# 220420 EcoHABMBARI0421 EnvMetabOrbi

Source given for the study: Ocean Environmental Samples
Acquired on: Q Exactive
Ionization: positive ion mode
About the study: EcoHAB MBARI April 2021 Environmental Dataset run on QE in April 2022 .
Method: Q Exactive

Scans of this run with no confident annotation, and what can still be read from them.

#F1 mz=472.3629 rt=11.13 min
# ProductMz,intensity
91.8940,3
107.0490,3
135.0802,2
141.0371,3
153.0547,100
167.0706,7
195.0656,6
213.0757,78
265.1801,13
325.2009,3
Tentative composition C26H50NO6+. This scan alone may not settle the call. Confidence 0.71.
Peak formulas, by exact mass: 213.0757 C10H13O5+ | 195.0656 C10H11O4+ | 167.0706 C9H11O3+ | 153.0547 C8H9O3+

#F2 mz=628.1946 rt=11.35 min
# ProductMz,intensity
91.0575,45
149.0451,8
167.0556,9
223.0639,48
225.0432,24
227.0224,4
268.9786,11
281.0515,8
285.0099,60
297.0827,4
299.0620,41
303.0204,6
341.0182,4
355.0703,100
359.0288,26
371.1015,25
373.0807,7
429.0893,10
Reads as siloxane background ion. Confidence 0.95.

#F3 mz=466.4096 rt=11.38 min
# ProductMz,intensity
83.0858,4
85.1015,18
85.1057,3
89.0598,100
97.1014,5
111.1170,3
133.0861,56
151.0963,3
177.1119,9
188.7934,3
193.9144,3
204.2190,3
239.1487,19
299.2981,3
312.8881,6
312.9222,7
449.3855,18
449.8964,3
Tentatively CCCCCCCCCCCCCCCOCCOCCOCCOCCOCCO or a related isomer (C25H52O6, [M+NH4]+). Likely class: Organooxygen compounds. Confidence 0.52.
Chance of each structure for C25H52O6 [M+NH4]+: CCCCCCCCCCCCCCCOCCOCCOCCOCCOCCO (0.52) | not listed (0.48)
Peak formulas, by exact mass: 239.1487 C10H23O6+ | 97.1014 C7H13+ | 85.1015 C6H13+

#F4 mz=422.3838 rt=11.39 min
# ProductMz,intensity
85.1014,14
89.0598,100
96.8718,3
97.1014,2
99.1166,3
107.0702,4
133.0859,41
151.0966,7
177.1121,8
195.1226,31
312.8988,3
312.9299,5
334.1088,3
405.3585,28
Tentatively 2-[2-[2-(2-pentadecoxyethoxy)ethoxy]ethoxy]ethanol, CCCCCCCCCCCCCCCOCCOCCOCCOCCO or a related isomer (C23H48O5, [M+NH4]+). Likely class: Organooxygen compounds. Confidence 0.51.
Chance of each structure for C23H48O5 [M+NH4]+: 2-[2-[2-(2-pentadecoxyethoxy)ethoxy]ethoxy]ethanol, CCCCCCCCCCCCCCCOCCOCCOCCOCCO (0.51) | not listed (0.49)
Peak formulas, by exact mass: 405.3585 C23H49O5+ | 195.1226 C8H19O5+ | 151.0966 C6H15O4+ | 85.1014 C6H13+

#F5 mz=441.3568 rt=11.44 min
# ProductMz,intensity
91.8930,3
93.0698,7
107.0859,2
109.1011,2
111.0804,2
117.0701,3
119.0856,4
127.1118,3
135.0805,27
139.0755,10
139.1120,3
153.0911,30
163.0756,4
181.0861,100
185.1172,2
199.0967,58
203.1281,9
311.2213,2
Likely formula C26H48O5 ([M+H]+, ion C26H49O5+). Confidence 0.88.
Peak formulas, by exact mass: 203.1281 C10H19O4+ | 199.0967 C10H15O4+ | 181.0861 C10H13O3+ | 163.0756 C10H11O2+ | 153.0911 C9H13O2+ | 139.0755 C8H11O2+ | 135.0805 C9H11O+ | 93.0698 C7H9+

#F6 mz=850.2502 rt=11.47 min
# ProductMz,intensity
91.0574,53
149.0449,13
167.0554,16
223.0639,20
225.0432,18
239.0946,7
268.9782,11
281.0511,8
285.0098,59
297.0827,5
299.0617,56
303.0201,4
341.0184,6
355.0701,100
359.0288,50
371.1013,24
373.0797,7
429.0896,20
Reads as siloxane background ion. Confidence 0.95.

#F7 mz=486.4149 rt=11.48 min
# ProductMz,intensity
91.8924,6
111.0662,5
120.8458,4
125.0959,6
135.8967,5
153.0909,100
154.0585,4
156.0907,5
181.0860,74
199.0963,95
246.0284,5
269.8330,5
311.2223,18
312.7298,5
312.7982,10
Composition C28H56NO5+; not identified further. This scan alone may not settle the call. Confidence 0.94.
Peak formulas, by exact mass: 199.0963 C10H15O4+ | 181.0860 C10H13O3+ | 153.0909 C9H13O2+ | 125.0959 C8H13O+

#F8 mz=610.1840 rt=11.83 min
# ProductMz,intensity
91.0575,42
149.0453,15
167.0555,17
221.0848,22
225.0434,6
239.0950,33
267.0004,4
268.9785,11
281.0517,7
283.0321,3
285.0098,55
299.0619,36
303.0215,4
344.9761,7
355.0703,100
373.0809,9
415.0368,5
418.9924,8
Reads as siloxane background ion. Confidence 0.95.

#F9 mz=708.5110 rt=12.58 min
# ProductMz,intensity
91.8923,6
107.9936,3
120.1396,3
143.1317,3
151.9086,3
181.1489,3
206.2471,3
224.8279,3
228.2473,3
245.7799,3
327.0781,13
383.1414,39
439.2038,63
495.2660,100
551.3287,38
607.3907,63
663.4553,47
Tentative formulas, best first: C44H71NO4P+ 0.12. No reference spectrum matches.

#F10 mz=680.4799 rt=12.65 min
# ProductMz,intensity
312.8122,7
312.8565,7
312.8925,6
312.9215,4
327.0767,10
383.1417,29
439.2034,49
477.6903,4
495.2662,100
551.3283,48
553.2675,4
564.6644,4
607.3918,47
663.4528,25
[M+NH4]+ of C42H63O4P, probably Tris(2,4-di-tert-butylphenyl)phosphate, CC(C)(C)c1ccc(OP(=O)(Oc2ccc(C(C)(C)C)cc2C(C)(C)C)Oc2ccc(C(C)(C)C)cc2C(C)(C)C)c(C(C)(C)C)c1. Likely class: Organic phosphoric acids and derivatives. Confidence 0.83.
Chance of each structure for C42H63O4P [M+NH4]+: Tris(2,4-di-tert-butylphenyl)phosphate, CC(C)(C)c1ccc(OP(=O)(Oc2ccc(C(C)(C)C)cc2C(C)(C)C)Oc2ccc(C(C)(C)C)cc2C(C)(C)C)c(C(C)(C)C)c1 (0.83) | not listed (0.17)
Peak formulas, by exact mass: 663.4528 C42H64O4P+ | 607.3918 C38H56O4P+ | 551.3283 C34H48O4P+ | 495.2662 C30H40O4P+ | 439.2034 C26H32O4P+ | 383.1417 C22H24O4P+

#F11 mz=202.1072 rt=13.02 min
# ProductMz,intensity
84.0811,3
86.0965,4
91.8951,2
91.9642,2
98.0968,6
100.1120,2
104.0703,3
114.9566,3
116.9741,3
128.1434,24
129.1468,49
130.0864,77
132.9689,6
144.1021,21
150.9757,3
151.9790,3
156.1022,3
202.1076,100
Tentative composition C9H16NO4+. This spectrum alone may not be enough to confirm it. Confidence 0.74.
Peak formulas, by exact mass: 202.1076 C9H16NO4+ (precursor) | 144.1021 C7H14NO2+ | 130.0864 C6H12NO2+ | 98.0968 C6H12N+ | 86.0965 C5H12N+ | 84.0811 C5H10N+

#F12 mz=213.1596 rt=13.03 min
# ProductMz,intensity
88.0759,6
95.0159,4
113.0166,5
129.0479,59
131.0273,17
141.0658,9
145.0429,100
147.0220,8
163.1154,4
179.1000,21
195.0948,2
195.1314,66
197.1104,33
By mass alone: 141.0658 C6H9N2O2+, 88.0759 C4H10NO+. No confident formula. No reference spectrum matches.

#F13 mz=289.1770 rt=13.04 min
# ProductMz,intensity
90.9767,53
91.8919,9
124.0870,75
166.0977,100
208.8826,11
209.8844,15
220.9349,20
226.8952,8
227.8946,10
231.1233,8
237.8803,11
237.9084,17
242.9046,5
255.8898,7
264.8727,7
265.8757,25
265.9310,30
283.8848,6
By mass alone: 166.0977 C8H12N3O+, 124.0870 C6H10N3+. No confident formula. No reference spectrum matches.

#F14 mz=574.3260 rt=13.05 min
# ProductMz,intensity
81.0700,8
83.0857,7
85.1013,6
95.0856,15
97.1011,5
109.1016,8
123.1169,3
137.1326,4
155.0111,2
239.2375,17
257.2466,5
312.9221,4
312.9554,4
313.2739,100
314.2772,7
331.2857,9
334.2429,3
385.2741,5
Tentatively the lipid SQMG 16:0 (C25H48O11S, [M+NH4]+). Confidence 0.58.
Peak formulas, by exact mass: 313.2739 C19H37O3+ | 239.2375 C16H31O+ | 137.1326 C10H17+ | 109.1016 C8H13+ | 97.1011 C7H13+ | 95.0856 C7H11+ | 85.1013 C6H13+ | 83.0857 C6H11+ | 81.0700 C6H9+

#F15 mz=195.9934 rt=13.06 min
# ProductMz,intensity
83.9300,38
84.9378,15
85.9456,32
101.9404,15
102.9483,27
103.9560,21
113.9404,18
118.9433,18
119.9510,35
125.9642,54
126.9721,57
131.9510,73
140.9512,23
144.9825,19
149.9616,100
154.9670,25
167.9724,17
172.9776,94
Reads as inorganic or metal-containing ion. Confidence 0.80.
